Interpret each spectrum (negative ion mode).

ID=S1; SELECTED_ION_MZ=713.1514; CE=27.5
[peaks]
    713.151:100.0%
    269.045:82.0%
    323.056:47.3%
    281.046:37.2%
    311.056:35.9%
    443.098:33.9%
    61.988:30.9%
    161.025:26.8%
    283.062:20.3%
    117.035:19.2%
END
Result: Tentative composition C37H29O15-.

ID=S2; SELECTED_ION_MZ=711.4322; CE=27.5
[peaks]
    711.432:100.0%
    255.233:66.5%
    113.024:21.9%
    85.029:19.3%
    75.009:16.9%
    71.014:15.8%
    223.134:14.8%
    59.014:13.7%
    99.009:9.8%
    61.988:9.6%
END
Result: Fragments: 255.233 C16H31O2-, 113.024 C5H5O3-. Tentative composition C38H63O12-.

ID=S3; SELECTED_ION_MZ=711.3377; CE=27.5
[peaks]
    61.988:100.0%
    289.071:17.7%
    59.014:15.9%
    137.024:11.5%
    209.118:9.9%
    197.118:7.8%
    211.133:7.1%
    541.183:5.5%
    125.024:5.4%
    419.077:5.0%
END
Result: Small ions: 137.024 C7H5O3-, 125.024 C6H5O3-, 59.014 C2H3O2-. No formula scored well. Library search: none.

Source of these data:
Organism listed for the study: Tamarindus indica
Acquired on: Q Exactive
Title: Reference metabolome of Tamarindus indica, several tissues, redundant spectra removed
